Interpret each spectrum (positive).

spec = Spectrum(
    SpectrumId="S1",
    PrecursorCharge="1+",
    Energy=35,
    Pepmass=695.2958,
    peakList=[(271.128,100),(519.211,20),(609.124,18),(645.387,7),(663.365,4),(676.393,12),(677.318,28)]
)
Ranked ion formulas (unconfirmed): C40H43N2O9+ 0.11. The spectrum may be mixed. RT 2668 s.

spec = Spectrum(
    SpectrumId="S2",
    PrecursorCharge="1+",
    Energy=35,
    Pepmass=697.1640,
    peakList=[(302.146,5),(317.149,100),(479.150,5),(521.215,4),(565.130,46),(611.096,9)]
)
Ranked ion formulas (unconfirmed): C29H34N2O16P+ 0.14. RT 2698 s.

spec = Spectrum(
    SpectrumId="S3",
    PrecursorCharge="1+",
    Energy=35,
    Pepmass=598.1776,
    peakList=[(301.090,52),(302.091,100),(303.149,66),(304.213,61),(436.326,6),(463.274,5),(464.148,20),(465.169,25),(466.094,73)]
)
Ranked ion formulas (unconfirmed): C18H36N3O17S+ 0.15. RT 2778 s.

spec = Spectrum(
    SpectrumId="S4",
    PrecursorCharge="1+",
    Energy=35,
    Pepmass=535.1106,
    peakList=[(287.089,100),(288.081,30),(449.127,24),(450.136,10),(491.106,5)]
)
Ranked ion formulas (unconfirmed): C31H20FN2O4S+ 0.26. RT 2796 s.

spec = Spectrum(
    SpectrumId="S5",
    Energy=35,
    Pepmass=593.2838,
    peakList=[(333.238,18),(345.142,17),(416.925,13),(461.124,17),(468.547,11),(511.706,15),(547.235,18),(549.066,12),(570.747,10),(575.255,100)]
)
No confident match or formula. RT 2808 s.

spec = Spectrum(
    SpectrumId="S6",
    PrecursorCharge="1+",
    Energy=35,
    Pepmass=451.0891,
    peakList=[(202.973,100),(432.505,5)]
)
No annotation. RT 2811 s.

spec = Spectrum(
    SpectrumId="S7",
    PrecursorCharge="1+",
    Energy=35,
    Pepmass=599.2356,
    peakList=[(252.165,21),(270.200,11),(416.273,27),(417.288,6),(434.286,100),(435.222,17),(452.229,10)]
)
No annotation. RT 2903 s.

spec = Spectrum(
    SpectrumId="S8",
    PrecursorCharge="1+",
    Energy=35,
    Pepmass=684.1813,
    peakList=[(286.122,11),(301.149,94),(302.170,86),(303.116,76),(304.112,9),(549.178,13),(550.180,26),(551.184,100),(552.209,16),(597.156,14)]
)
Ranked ion formulas (unconfirmed): C31H36NNaO13P+ 0.11. RT 2917 s.

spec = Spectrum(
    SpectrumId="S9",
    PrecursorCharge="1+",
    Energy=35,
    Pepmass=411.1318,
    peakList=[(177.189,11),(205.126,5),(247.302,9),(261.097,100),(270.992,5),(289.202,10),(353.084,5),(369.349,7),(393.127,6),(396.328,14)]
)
Ranked ion formulas (unconfirmed): C16H29O8P2+ 0.09. RT 2922 s.

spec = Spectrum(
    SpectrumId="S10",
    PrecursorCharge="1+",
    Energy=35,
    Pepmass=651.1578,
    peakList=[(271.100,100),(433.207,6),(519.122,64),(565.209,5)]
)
Ranked ion formulas (unconfirmed): C24H38NaO15P2+ 0.62. Top candidate: [M+Na]+ of C24H38O15P2. RT 2972 s.

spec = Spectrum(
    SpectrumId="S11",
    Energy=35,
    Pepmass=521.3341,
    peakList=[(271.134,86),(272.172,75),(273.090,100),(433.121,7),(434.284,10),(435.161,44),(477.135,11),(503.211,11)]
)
Ranked ion formulas (unconfirmed): C24H49N4O6S+ 0.17. RT 2980 s.

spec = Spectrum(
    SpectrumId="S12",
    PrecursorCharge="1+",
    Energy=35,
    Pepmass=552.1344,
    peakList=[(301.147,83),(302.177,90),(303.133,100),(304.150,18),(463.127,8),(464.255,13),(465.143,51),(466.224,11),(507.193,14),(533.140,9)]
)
No annotation. RT 3047 s.

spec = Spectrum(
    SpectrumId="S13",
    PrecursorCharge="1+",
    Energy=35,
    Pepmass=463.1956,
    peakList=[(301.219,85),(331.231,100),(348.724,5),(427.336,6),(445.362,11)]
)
Ranked ion formulas (unconfirmed): C23H29F2N4O2S+ 0.10. RT 3099 s.

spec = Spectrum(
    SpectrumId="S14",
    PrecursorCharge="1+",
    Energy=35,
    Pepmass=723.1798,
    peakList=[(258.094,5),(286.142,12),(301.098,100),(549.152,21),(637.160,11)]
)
Ranked ion formulas (unconfirmed): C36H32N2NaO13+ 0.30. RT 3145 s.

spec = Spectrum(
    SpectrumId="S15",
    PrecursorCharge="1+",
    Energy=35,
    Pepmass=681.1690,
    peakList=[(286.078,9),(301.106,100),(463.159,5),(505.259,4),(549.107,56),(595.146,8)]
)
Ranked ion formulas (unconfirmed): C34H30N2NaO12+ 0.36. RT 3163 s.

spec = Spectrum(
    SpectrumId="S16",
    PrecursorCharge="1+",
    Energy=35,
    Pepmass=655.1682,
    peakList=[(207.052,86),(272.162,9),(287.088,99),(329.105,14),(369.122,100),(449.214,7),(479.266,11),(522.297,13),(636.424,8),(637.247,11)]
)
Ranked ion formulas (unconfirmed): C36H28N2NaO9+ 0.18. RT 3211 s.

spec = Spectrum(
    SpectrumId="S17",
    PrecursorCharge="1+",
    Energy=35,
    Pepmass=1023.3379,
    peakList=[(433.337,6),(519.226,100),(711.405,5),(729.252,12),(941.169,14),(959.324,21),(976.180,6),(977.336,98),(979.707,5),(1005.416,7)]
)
Mass differences fit CH2O2 to 977.336, CH2O2 + H2O to 959.324. RT 3258 s.

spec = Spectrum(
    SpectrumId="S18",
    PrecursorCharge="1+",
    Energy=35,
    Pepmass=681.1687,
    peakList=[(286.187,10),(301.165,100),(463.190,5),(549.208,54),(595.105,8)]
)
Best ion formula, uncertain: C30H33O18+. This scan alone may not settle the call. RT 3270 s.
Structure candidates for C30H32O18 [M+H]+, most likely first: Chrysoeriol 7-O-(6''-malonyl-apiosyl-glucoside), COc1cc(-c2cc(=O)c3c(O)cc(OC4OC(COC(=O)CC(=O)O)C(O)C(O)C4OC4OCC(O)(CO)C4O)cc3o2)ccc1O, p=28% | not listed, p=72%
Assigned peaks: m/z 301.165 C15H25O6+

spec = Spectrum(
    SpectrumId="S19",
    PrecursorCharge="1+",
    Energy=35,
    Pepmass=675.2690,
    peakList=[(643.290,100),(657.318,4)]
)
Ranked ion formulas (unconfirmed): C31H49O12P2+ 0.11. RT 3270 s.

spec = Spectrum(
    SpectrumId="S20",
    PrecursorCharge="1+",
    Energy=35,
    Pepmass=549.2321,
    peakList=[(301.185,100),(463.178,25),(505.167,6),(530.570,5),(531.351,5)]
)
No confident match or formula. RT 3284 s.

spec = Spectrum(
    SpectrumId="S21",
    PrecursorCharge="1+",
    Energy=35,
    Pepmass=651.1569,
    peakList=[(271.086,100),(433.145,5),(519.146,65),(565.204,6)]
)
Ranked ion formulas (unconfirmed): C24H38NaO15P2+ 0.59. Top candidate: [M+Na]+ of C24H38O15P2. RT 3334 s.

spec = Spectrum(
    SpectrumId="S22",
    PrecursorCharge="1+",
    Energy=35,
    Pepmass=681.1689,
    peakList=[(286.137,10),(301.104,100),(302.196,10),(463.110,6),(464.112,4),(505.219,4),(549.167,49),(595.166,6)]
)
Ranked ion formulas (unconfirmed): C34H30N2NaO12+ 0.34. RT 3423 s.

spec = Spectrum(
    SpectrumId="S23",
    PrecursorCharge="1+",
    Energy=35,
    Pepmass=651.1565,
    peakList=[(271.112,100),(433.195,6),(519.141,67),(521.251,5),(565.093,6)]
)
The ion is C29H31O17+. This scan alone may not settle the call. RT 3452 s.
Assigned peaks: m/z 271.112 C20H15O+

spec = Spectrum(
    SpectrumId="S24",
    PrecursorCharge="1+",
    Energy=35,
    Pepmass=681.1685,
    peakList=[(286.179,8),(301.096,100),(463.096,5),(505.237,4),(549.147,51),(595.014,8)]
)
Ranked ion formulas (unconfirmed): C34H30N2NaO12+ 0.37. RT 3552 s.

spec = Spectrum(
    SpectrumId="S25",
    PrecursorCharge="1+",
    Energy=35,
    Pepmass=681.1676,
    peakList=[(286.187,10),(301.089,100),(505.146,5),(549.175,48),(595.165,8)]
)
Ranked ion formulas (unconfirmed): C34H30N2NaO12+ 0.09. RT 3624 s.

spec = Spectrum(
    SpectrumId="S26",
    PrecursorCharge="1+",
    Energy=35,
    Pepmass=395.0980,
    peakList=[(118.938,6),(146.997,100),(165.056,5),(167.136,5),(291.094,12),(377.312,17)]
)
Unassigned. RT 3678 s.

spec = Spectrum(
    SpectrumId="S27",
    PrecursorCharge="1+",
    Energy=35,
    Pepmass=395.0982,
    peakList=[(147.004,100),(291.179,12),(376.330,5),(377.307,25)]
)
Ranked ion formulas (unconfirmed): C19H15N4O6+ 0.09. RT 3848 s.

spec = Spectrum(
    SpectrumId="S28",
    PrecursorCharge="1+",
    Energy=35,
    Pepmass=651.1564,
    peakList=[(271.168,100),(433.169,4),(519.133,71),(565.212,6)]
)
Ranked ion formulas (unconfirmed): C24H38NaO15P2+ 0.17. RT 3890 s.

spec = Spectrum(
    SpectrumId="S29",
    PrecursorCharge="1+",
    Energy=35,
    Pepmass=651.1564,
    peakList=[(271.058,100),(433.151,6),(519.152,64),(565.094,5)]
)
Ranked ion formulas (unconfirmed): C21H37N2O17P2+ 0.47. RT 3919 s.

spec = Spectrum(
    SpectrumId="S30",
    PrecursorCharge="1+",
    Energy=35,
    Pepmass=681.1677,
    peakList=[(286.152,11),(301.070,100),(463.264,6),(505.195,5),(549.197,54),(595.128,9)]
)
Ranked ion formulas (unconfirmed): C22H39N2O18P2+ 0.09. RT 3926 s.

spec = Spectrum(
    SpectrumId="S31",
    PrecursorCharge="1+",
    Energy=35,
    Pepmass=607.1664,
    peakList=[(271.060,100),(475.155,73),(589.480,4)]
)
Ranked ion formulas (unconfirmed): C20H37N2O15P2+ 0.16. RT 3934 s.

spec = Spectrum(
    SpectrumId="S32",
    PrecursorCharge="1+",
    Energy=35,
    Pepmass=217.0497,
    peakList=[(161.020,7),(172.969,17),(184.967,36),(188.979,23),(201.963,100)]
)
Likely iron adduct ion: FeC6H18O3Na+. This scan alone may not settle the call. RT 4044 s.

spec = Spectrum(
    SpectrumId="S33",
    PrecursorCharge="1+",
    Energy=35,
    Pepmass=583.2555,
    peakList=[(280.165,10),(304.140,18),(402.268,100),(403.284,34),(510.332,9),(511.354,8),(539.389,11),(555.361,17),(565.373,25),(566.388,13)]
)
Ranked ion formulas (unconfirmed): C23H44N4O9PS+ 0.27. RT 4247 s.

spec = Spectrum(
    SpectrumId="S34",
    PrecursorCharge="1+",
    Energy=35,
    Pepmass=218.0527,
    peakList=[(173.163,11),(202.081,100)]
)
Best ion formula, uncertain: C12H9O4+. What was isolated is the M+1 isotope of that ion. RT 4289 s.

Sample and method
Listed for the study as a whole: Petroselinum crispum, blank sample
Instrument: LTQ-FT (Thermo Fisher Scientific)
Run details: tissue: shoot; treatment: cultivation shelf grown, 34S labeled; cultivar: Paramount; organism: Petroselinum crispum
Dataset: LC-MS analysis of parsley
Repository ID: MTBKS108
